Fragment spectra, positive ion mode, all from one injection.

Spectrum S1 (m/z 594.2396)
126.022 (21.0) = C2H8NO3S+
208.064 (26.1) = C7H14NO4S+
227.143 (15.5) = C16H19O+
253.157 (9.5) = C18H21O+
317.225 (12.6) = C24H29+
335.237 (73.0) = C24H31O+
336.240 (20.5)
337.249 (4.7)
352.156 (6.0) = C18H26NO4S+
353.246 (20.5) = C24H33O2+
354.250 (5.5)
378.173 (6.4) = C20H28NO4S+
460.250 (64.2)
461.254 (19.9)
462.258 (7.0)
478.261 (100.0) = C22H40NO10+
479.266 (32.3)
480.266 (9.7)
Annotation: C26H44NO10S2+; most likely C26H43NO10S2 as [M+H]+. No structure assigned. Likely class: Steroids and steroid derivatives. Estimated probability 0.86. It comes off at 3.7 min.
Ranked candidates for C26H43NO10S2 [M+H]+: 0.04 CC(CCC(=O)NCCS(=O)(=O)O)C1CCC2C3C(=O)CC4CC(OS(=O)(=O)O)CCC4(C)C3CC(O)C12C (in silico); 0.03 CC(CCC(=O)NCCS(=O)(=O)O)C1CCC2C3C(OS(=O)(=O)O)CC4CC(=O)CCC4(C)C3CC(O)C12C (in silico); 0.03 CC(CCC(=O)NCCS(=O)(=O)O)C1CCC2C3C(O)CC4CC(=O)CCC4(C)C3CC(OS(=O)(=O)O)C12C (in silico); 0.90 not listed

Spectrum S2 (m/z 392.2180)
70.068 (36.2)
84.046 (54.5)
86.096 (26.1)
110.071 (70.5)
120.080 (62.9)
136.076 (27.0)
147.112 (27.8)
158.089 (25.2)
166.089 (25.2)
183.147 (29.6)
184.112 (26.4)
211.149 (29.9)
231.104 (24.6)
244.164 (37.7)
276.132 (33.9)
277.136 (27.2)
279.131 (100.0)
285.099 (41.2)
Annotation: Tentative composition C20H30N3O5+. It comes off at 2.8 min.

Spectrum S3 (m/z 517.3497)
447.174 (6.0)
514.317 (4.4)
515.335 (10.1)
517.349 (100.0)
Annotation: Tentative composition C29H50NaO6+. This scan alone may not settle the call. It comes off at 6.0 min.

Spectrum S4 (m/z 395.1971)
124.075 (19.5) = C7H10NO+
151.075 (37.4) = C9H11O2+
173.133 (5.3) = C13H17+
182.155 (12.8)
198.090 (11.5)
212.104 (11.2) = C11H16O4+•
226.123 (23.5)
227.126 (7.9)
254.116 (6.7) = C16H16NO2+
271.119 (100.0) = C16H17NO3+•
272.127 (65.5) = C16H18NO3+
273.127 (5.9)
332.222 (17.9)
Annotation: Tentative composition C23H27N2O4+. Estimated probability 0.81. It comes off at 4.6 min.

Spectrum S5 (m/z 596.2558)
126.021 (13.8) = C2H8NO3S+
159.116 (3.4)
199.148 (5.2) = C15H19+
208.063 (11.4) = C7H14NO4S+
209.132 (5.1) = C16H17+
213.163 (6.1) = C16H21+
227.143 (12.4) = C16H19O+
227.178 (5.0) = C17H23+
241.194 (3.3)
319.242 (13.8) = C24H31+
320.246 (3.7)
337.253 (47.4) = C24H33O+
338.256 (12.5)
352.157 (3.1)
462.267 (100.0)
463.270 (28.8)
464.269 (7.8)
480.278 (8.2)
Annotation: [M+H]+ of C26H45NO10S2; a weak lead is 3-Sulfocholyltaurine, CC(CCC(=O)NCCS(=O)(=O)O)C1CCC2C3C(O)CC4CC(OS(=O)(=O)O)CCC4(C)C3CC(O)C12C or something close to it. Likely class: Steroids and steroid derivatives. Estimated probability 0.53. It comes off at 3.8 min.
Ranked candidates for C26H45NO10S2 [M+H]+: 0.40 3-Sulfocholyltaurine, CC(CCC(=O)NCCS(=O)(=O)O)C1CCC2C3C(O)CC4CC(OS(=O)(=O)O)CCC4(C)C3CC(O)C12C; 0.13 CC(CCC(=O)NCCS(=O)(=O)O)C1CCC2C3C(OS(=O)(=O)O)CC4CC(O)CCC4(C)C3CC(O)C12C; 0.06 CC(CCC(=O)NCCS(=O)(=O)O)C1CCC2C3C(OS(=O)(=O)O)C(O)C4CC(O)CCC4(C)C3CCC12C; 0.41 not listed

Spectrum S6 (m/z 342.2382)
70.066 (22.5) = C4H8N+
86.097 (14.5) = C5H12N+
98.060 (3.8)
110.070 (4.6) = C5H8N3+
120.079 (3.3)
132.099 (3.6)
175.116 (2.1)
183.147 (6.9)
211.147 (4.1) = C16H19+
229.154 (100.0) = C11H21N2O3+
230.156 (6.2)
Annotation: C17H32N3O4+; most likely C17H31N3O4 as [M+H]+. No structure assigned. This scan alone may not settle the call. Estimated probability 0.92. It comes off at 3.2 min.
Ranked candidates for C17H31N3O4 [M+H]+: 0.18 diprotin A, CCC(C)C(N)C(=O)N1CCCC1C(=O)NC(C(=O)O)C(C)CC; 0.06 Leu-Pro-Ile, CCC(C)C(NC(=O)C1CCCN1C(=O)C(N)CC(C)C)C(=O)O; 0.05 Ile-Pro-Leu, CCC(C)C(N)C(=O)N1CCCC1C(=O)NC(CC(C)C)C(=O)O; 0.03 Leu-Pro-Leu, CC(C)CC(N)C(=O)N1CCCC1C(=O)NC(CC(C)C)C(=O)O; 0.68 not listed

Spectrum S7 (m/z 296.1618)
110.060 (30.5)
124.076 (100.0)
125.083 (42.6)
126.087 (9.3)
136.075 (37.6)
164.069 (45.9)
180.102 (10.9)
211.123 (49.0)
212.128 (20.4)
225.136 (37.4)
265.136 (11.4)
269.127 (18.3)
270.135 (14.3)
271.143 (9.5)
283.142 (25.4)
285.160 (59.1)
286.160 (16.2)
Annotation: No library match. No formula scored well. Low-mass fragments fit 124.076 C7H10NO+, 110.060 C6H8NO+. It comes off at 4.1 min.

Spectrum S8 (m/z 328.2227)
70.066 (44.9)
71.071 (4.7)
86.096 (20.5) = C5H12N+
120.079 (6.2)
129.102 (10.2) = C6H13N2O+
130.084 (5.6)
169.132 (13.4)
183.147 (6.9)
215.138 (100.0) = C10H19N2O3+
216.142 (10.9)
229.154 (71.7) = C11H21N2O3+ (C5H9NO lost)
230.158 (9.6)
Annotation: [M+H]+ of C16H29N3O4; a weak lead is CCC(C)C(NC(=O)C1CCCN1C(=O)C(N)C(C)C)C(=O)O or something close to it. Estimated probability 0.52. It comes off at 2.6 min.
Ranked candidates for C16H29N3O4 [M+H]+: 0.32 CCC(C)C(NC(=O)C1CCCN1C(=O)C(N)C(C)C)C(=O)O; 0.21 Diprotin B, CC(C)CC(NC(=O)C1CCCN1C(=O)C(N)C(C)C)C(=O)O; 0.04 Ile-Pro-Val, CCC(C)C(N)C(=O)N1CCCC1C(=O)NC(C(=O)O)C(C)C; 0.43 not listed

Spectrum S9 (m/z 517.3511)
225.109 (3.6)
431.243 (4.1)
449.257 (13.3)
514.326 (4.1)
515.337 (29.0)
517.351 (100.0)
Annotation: Tentative composition C29H50NaO6+. This scan alone may not settle the call. It comes off at 5.9 min.

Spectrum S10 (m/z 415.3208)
107.085 (14.4) = C8H11+
131.087 (12.6)
133.101 (12.3) = C10H13+
145.100 (22.5)
147.117 (15.2) = C11H15+
159.117 (30.3) = C12H15+
161.130 (13.7)
173.132 (12.7) = C13H17+
199.149 (18.3)
201.165 (13.1)
213.164 (31.6) = C16H21+
227.181 (17.9)
241.196 (12.0)
255.210 (16.0) = C19H27+
303.233 (11.5)
395.294 (12.3)
397.309 (100.0) = C27H41O2+ (H2O lost)
398.313 (29.0)
Annotation: The ion is C27H43O3+. Likely class: Steroids and steroid derivatives. This scan alone may not settle the call. Estimated probability 0.98. It comes off at 5.3 min.
Ranked candidates for C27H46O5 [M+H-2H2O]+: 0.13 trihydroxycholestanoic acid, CC(CCCC(C)C1CCC2C3C(O)CC4CC(O)CCC4(C)C3CC(O)C12C)C(=O)O; 0.87 not listed

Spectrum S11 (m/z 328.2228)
70.066 (19.9)
72.085 (6.0)
86.099 (4.8)
110.071 (4.5) = C5H8N3+
114.090 (4.5) = C6H12NO+
119.050 (5.8)
120.081 (5.5) = C8H10N+
130.085 (5.9) = C6H12NO2+
136.074 (38.2) = C8H10NO+
147.114 (4.1)
169.132 (7.0)
175.121 (4.5)
181.136 (3.9)
183.150 (9.4) = C10H19N2O+
197.125 (5.1)
229.153 (100.0) = C11H21N2O3+ (C5H9NO lost)
230.156 (12.9)
Annotation: [M+H]+ of C16H29N3O4; a weak lead is Ile-Pro-Val, CCC(C)C(N)C(=O)N1CCCC1C(=O)NC(C(=O)O)C(C)C or something close to it. This scan alone may not settle the call. Estimated probability 0.52. It comes off at 2.7 min.
Ranked candidates for C16H29N3O4 [M+H]+: 0.25 Leu-Pro-Val, CC(C)CC(N)C(=O)N1CCCC1C(=O)NC(C(=O)O)C(C)C; 0.20 Ile-Pro-Val, CCC(C)C(N)C(=O)N1CCCC1C(=O)NC(C(=O)O)C(C)C; 0.55 not listed

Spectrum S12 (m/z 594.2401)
126.022 (16.6) = C2H8NO3S+
208.063 (26.8) = C7H14NO4S+
227.142 (15.9) = C16H19O+
229.159 (6.3) = C16H21O+
253.158 (12.0) = C18H21O+
317.225 (14.9) = C24H29+
335.237 (84.1) = C24H31O+
336.240 (23.9)
352.158 (5.3)
353.247 (22.6) = C24H33O2+
354.251 (6.5)
378.173 (5.8)
460.251 (66.0) = C22H38NO9+
461.256 (18.7)
462.252 (5.6) = C22H40NO7S+
478.262 (100.0) = C22H40NO10+
479.265 (29.4)
480.264 (8.5)
Annotation: C26H44NO10S2+; most likely C26H43NO10S2 as [M+H]+. No structure assigned. Likely class: Steroids and steroid derivatives. Estimated probability 0.86. It comes off at 3.8 min.
Ranked candidates for C26H43NO10S2 [M+H]+: 0.04 CC(CCC(=O)NCCS(=O)(=O)O)C1CCC2C3C(=O)CC4CC(OS(=O)(=O)O)CCC4(C)C3CC(O)C12C (in silico); 0.03 CC(CCC(=O)NCCS(=O)(=O)O)C1CCC2C3C(OS(=O)(=O)O)CC4CC(=O)CCC4(C)C3CC(O)C12C (in silico); 0.03 CC(CCC(=O)NCCS(=O)(=O)O)C1CCC2C3C(O)CC4CC(=O)CCC4(C)C3CC(OS(=O)(=O)O)C12C (in silico); 0.90 not listed

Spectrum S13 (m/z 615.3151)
146.054 (6.0)
148.074 (7.0)
202.083 (55.8) = C10H13NNaO2+
253.131 (7.7) = C14H18N2NaO+
281.127 (11.4) = C17H17N2O2+
281.157 (5.0) = C11H22N4NaO3+
303.174 (4.8) = C22H23O+
313.152 (100.0) = C16H22N2NaO3+
314.152 (16.2)
315.169 (21.3) = C18H23N2O3+
325.152 (66.8) = C17H22N2NaO3+
326.155 (6.4)
327.170 (6.8)
333.141 (7.6) = C15H22N2NaO5+
467.267 (5.4)
490.234 (14.1)
523.295 (6.2)
615.314 (24.5) = C33H44N4NaO6+ precursor
Annotation: [M+Na]+ of C33H44N4O6, probably Urobilinogen, CCC1=C(C)C(Cc2[nH]c(Cc3[nH]c(CC4NC(=O)C(C)=C4CC)c(C)c3CCC(=O)O)c(CCC(=O)O)c2C)NC1=O. Likely class: Tetrapyrroles and derivatives. Estimated probability 0.70. It comes off at 5.4 min.
Ranked candidates for C33H44N4O6 [M+Na]+: 0.70 Urobilinogen, CCC1=C(C)C(Cc2[nH]c(Cc3[nH]c(CC4NC(=O)C(C)=C4CC)c(C)c3CCC(=O)O)c(CCC(=O)O)c2C)NC1=O; 0.08 CCC1=C(C)C(Cc2[nH]c(Cc3[nH]c(CC4NC(=O)C(CC)=C4C)c(C)c3CCC(=O)O)c(CCC(=O)O)c2C)NC1=O; 0.22 not listed

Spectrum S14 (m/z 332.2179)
86.097 (34.9) = C5H12N+
95.087 (4.0)
110.070 (4.0)
120.080 (8.9) = C8H10N+
128.107 (11.0) = C7H14NO+
131.083 (3.4)
149.060 (3.1)
173.128 (100.0) = C8H17N2O2+
174.133 (4.9)
175.087 (4.0) = C10H11N2O+
175.112 (3.1)
221.095 (3.0)
297.191 (3.2)
Annotation: C15H30N3O5+; most likely C15H29N3O5 as [M+H]+. No structure assigned. This scan alone may not settle the call. Estimated probability 0.93. It comes off at 3.1 min.
Ranked candidates for C15H29N3O5 [M+H]+: 0.10 Ile-Ser-Ile, CCC(C)C(N)C(=O)NC(CO)C(=O)NC(C(=O)O)C(C)CC; 0.05 Leu-Ser-Leu, CC(C)CC(N)C(=O)NC(CO)C(=O)NC(CC(C)C)C(=O)O; 0.04 Ile-Ser-Leu, CCC(C)C(N)C(=O)NC(CO)C(=O)NC(CC(C)C)C(=O)O; 0.04 Leu-Ser-Ile, CCC(C)C(NC(=O)C(CO)NC(=O)C(N)CC(C)C)C(=O)O; 0.77 not listed

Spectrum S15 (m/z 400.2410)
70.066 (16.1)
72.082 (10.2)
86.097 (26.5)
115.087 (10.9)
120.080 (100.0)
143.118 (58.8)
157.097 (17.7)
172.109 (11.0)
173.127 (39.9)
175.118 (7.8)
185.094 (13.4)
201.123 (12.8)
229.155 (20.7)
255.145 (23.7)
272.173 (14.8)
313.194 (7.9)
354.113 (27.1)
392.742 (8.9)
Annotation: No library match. No formula scored well. Low-mass fragments fit 157.097 C7H13N2O2+, 143.118 C7H15N2O+, 120.080 C8H10N+, 115.087 C5H11N2O+, 86.097 C5H12N+. Commonly read as 120.080 (phenylalanine immonium), 86.097 (leucine or isoleucine immonium), though other structures fit. It comes off at 3.4 min.

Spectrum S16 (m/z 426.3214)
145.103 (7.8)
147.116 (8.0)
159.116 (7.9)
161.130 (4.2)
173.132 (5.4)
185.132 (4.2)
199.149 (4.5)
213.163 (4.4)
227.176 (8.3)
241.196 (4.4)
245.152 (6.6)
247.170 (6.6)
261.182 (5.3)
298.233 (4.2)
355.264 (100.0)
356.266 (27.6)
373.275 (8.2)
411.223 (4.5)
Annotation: The ion is C24H44NO5+. This scan alone may not settle the call. It comes off at 5.2 min.

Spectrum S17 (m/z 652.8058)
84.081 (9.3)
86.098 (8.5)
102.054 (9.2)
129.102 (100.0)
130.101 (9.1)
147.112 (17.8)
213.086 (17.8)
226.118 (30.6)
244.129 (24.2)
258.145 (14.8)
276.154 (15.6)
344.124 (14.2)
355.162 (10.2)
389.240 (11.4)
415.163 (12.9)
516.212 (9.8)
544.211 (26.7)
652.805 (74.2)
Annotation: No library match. No formula scored well. Low-mass fragments fit 147.112 C6H15N2O2+, 102.054 C4H8NO2+, 84.081 C5H10N+. It comes off at 2.9 min.

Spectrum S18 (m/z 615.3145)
146.056 (8.5)
164.069 (2.1)
180.103 (9.5)
190.083 (4.7) = C9H13NNaO2+
202.083 (46.5) = C10H13NNaO2+
203.086 (4.1)
281.128 (4.4) = C17H17N2O2+
281.160 (2.8)
303.168 (4.3)
313.152 (100.0)
314.154 (21.4)
325.152 (45.2) = C17H22N2NaO3+
326.155 (11.3)
365.141 (2.4)
367.163 (3.9)
490.228 (11.3) = C26H33N3NaO5+
491.236 (3.3)
615.315 (45.1) = C33H44N4NaO6+ precursor
Annotation: [M+Na]+ of C33H44N4O6, probably Urobilinogen, CCC1=C(C)C(Cc2[nH]c(Cc3[nH]c(CC4NC(=O)C(C)=C4CC)c(C)c3CCC(=O)O)c(CCC(=O)O)c2C)NC1=O. Likely class: Tetrapyrroles and derivatives. Estimated probability 0.71. It comes off at 5.3 min.
Ranked candidates for C33H44N4O6 [M+Na]+: 0.71 Urobilinogen, CCC1=C(C)C(Cc2[nH]c(Cc3[nH]c(CC4NC(=O)C(C)=C4CC)c(C)c3CCC(=O)O)c(CCC(=O)O)c2C)NC1=O; 0.08 CCC1=C(C)C(Cc2[nH]c(Cc3[nH]c(CC4NC(=O)C(CC)=C4C)c(C)c3CCC(=O)O)c(CCC(=O)O)c2C)NC1=O; 0.21 not listed

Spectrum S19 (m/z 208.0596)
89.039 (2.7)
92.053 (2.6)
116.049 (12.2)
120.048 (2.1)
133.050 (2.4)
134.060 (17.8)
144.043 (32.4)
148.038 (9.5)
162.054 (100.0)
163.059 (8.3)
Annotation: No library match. No formula scored well. Losses from the precursor: CH2O2 to 162.054, CH2O2 + H2O to 144.043, C2H2O3 to 134.060. Low-mass fragments fit 116.049 C8H6N+. It comes off at 1.7 min.

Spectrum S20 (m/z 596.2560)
126.021 (14.4) = C2H8NO3S+
159.116 (3.3)
199.147 (5.7) = C15H19+
208.063 (11.7) = C7H14NO4S+
209.132 (5.3) = C16H17+
213.163 (6.0) = C16H21+
227.143 (12.4) = C16H19O+
227.179 (4.9) = C17H23+
241.195 (3.7)
319.242 (14.5) = C24H31+
320.245 (4.2)
337.252 (47.0) = C24H33O+
338.256 (13.6)
352.157 (3.2)
462.267 (100.0) = C22H40NO9+
463.271 (30.2)
464.268 (7.5) = C22H42NO7S+
480.278 (7.9)
Annotation: [M+H]+ of C26H45NO10S2; a weak lead is 3-Sulfocholyltaurine, CC(CCC(=O)NCCS(=O)(=O)O)C1CCC2C3C(O)CC4CC(OS(=O)(=O)O)CCC4(C)C3CC(O)C12C or something close to it. Likely class: Steroids and steroid derivatives. Estimated probability 0.53. It comes off at 3.9 min.
Ranked candidates for C26H45NO10S2 [M+H]+: 0.40 3-Sulfocholyltaurine, CC(CCC(=O)NCCS(=O)(=O)O)C1CCC2C3C(O)CC4CC(OS(=O)(=O)O)CCC4(C)C3CC(O)C12C; 0.13 CC(CCC(=O)NCCS(=O)(=O)O)C1CCC2C3C(OS(=O)(=O)O)CC4CC(O)CCC4(C)C3CC(O)C12C; 0.06 CC(CCC(=O)NCCS(=O)(=O)O)C1CCC2C3C(OS(=O)(=O)O)C(O)C4CC(O)CCC4(C)C3CCC12C; 0.41 not listed

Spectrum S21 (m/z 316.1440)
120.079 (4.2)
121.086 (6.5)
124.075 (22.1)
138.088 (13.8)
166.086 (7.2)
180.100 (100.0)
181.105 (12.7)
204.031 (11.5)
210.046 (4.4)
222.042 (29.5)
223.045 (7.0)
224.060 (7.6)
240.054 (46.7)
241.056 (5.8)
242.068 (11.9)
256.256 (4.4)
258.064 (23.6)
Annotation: Reads as calcium adduct ion (CaC13H26NO5+). Estimated probability 0.51. It comes off at 5.3 min.

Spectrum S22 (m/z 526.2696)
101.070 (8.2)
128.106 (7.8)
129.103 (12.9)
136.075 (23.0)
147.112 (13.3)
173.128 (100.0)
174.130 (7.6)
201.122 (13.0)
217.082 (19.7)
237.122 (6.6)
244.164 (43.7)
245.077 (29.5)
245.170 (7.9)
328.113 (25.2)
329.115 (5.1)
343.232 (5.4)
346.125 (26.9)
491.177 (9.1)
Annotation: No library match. No formula scored well. Low-mass fragments fit 147.112 C6H15N2O2+, 136.075 C8H10NO+, 129.103 C6H13N2O+, 128.106 C7H14NO+, 101.070 C4H9N2O+. Commonly read as 136.075 (tyrosine immonium), though other structures fit. It comes off at 2.8 min.

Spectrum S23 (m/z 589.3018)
299.138 (8.0) = C17H19N2O3+
301.155 (6.0)
333.184 (5.3) = C23H25O2+
343.163 (12.3) = C19H23N2O4+
346.191 (14.7) = C22H24N3O+
348.208 (30.1) = C24H28O2+•
349.206 (7.3)
392.200 (15.1) = C28H26NO+
405.202 (8.1) = C21H29N2O6+
406.213 (22.6)
407.217 (5.5)
421.235 (20.7) = C27H33O4+
447.214 (10.1)
464.219 (100.0)
465.225 (94.0) = C28H33O6+
466.230 (43.5)
467.235 (10.4)
589.300 (24.6) = C33H41N4O6+ precursor
Annotation: C33H41N4O6+; most likely C33H40N4O6 as [M+H]+. No structure assigned. Likely class: Tetrapyrroles and derivatives. Estimated probability 0.87. It comes off at 4.6 min.
Ranked candidates for C33H40N4O6 [M+H]+: 0.13 CC=C1C(=CC2=NC(=Cc3[nH]c(CC4NC(=O)C(CC)=C4C)c(C)c3CCC(=O)O)C(CCC(=O)O)=C2C)NC(=O)C1C (in silico); 0.87 not listed

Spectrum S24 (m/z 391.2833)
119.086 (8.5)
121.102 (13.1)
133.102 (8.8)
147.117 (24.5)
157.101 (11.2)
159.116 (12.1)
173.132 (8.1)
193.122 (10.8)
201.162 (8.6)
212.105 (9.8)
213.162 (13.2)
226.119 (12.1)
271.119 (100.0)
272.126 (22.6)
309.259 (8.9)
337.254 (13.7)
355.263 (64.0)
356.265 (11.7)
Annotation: The ion is C24H39O4+. It comes off at 4.6 min.

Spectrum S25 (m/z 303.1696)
86.097 (3.4)
96.081 (7.8) = C6H10N+
104.053 (3.7)
120.084 (3.8)
121.088 (7.0)
124.075 (35.4) = C7H10NO+
138.091 (8.8) = C8H12NO+
180.101 (100.0) = C10H14NO2+
181.107 (15.9)
Annotation: Tentative composition C17H23N2O3+. Estimated probability 0.53. It comes off at 3.5 min.

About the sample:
Species: Mus musculus
Instrument: impact
Preparation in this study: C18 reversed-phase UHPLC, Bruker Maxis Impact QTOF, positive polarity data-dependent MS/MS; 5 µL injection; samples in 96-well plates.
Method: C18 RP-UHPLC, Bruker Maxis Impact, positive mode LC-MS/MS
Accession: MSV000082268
